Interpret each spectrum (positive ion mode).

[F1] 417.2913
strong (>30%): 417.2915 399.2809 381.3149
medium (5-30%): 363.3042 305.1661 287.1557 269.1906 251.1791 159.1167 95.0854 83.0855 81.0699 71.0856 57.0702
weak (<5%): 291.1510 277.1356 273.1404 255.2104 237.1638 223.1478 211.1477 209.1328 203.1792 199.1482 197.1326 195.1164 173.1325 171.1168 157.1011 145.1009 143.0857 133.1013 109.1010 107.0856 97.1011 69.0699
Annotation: Likely formula C27H45ClO3 ([M+H-2H2O]+, ion C27H42ClO+). Retention 922 s.
Assigned peaks: 57.0702 C4H9+ | 69.0699 C5H9+ | 71.0856 C5H11+ | 81.0699 C6H9+ | 83.0855 C6H11+ | 95.0854 C7H11+ | 97.1011 C7H13+ | 107.0856 C8H11+ | 109.1010 C8H13+ | 133.1013 C10H13+ | 143.0857 C11H11+ | 145.1009 C11H13+ | 157.1011 C12H13+ | 159.1167 C12H15+ | 171.1168 C13H15+ | 173.1325 C13H17+ | 195.1164 C15H15+ | 197.1326 C15H17+ | 199.1482 C15H19+ | 203.1792 C15H23+ | 209.1328 C16H17+ | 211.1477 C16H19+ | 223.1478 C17H19+ | 255.2104 C19H27+ | 269.1906 C19H25O+ | 273.1404 C18H22Cl+ | 277.1356 C17H22ClO+ | 287.1557 C19H24Cl+ | 291.1510 C18H24ClO+ | 305.1661 C19H26ClO+ | 363.3042 C27H39+ loss of H3ClO | 381.3149 C27H41O+ loss of HCl | 399.2809 C27H40Cl+ loss of H2O | 417.2915 precursor

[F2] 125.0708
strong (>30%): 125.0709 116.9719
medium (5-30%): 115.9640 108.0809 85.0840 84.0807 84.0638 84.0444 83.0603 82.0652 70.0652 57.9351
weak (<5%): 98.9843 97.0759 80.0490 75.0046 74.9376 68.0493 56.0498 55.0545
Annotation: Best ion formula, uncertain: C6H9N2O+. Retention 916 s.

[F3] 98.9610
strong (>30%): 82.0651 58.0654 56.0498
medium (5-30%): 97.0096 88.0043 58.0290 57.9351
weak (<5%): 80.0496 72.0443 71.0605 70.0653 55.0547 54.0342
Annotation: Unassigned. Retention 919 s.

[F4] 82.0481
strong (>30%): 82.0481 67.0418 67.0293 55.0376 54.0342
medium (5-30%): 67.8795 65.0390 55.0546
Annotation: The ion is C4H5N2+. What was isolated is the M+1 isotope of that ion. Retention 921 s.

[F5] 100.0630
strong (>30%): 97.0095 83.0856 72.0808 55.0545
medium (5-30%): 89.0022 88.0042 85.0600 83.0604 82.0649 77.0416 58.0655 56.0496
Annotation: By mass alone: 83.0604 C4H7N2+, 58.0655 C3H8N+, 56.0496 C3H6N+, 55.0545 C4H7+. Retention 918 s.

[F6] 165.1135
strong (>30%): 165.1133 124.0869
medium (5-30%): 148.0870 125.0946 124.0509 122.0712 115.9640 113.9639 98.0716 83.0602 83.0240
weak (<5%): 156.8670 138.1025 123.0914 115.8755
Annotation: The ion is C8H13N4+. A better scan would help confirm this. Retention 920 s.
Assigned peaks: 83.0602 C4H7N2+ loss of C4H6N2 | 98.0716 C4H8N3+ loss of C4H5N | 122.0712 C6H8N3+ loss of C2H5N | 123.0914 C7H11N2+ loss of CH2N2 | 124.0869 C6H10N3+ loss of C2H3N | 138.1025 C7H12N3+ loss of HCN | 148.0870 C8H10N3+ loss of NH3 | 165.1133 precursor

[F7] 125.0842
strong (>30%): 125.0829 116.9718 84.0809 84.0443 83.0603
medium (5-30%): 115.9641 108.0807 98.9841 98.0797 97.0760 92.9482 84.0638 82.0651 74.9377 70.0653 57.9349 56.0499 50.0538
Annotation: By mass alone: 108.0807 C7H10N+, 84.0809 C5H10N+, 84.0443 C4H6NO+, 82.0651 C5H8N+, 70.0653 C4H8N+, 56.0499 C3H6N+. Commonly read as 84.0809 (lysine or pipecolate immonium), 84.0443 (glutamate or glutamine fragment), though other structures fit. Retention 919 s.

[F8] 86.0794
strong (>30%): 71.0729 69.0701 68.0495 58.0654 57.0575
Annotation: The ion is C4H9N2+. What was isolated is the M+1 isotope of that ion. Retention 921 s.

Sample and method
Organism or sample type: Homo sapiens
Preparation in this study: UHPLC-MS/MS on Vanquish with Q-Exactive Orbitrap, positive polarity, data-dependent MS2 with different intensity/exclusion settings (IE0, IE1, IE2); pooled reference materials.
Sample: method: LC-MS/MS positive, data-dependent MS2 setting IE1; material: serum (reference material SRM 909c)
Project: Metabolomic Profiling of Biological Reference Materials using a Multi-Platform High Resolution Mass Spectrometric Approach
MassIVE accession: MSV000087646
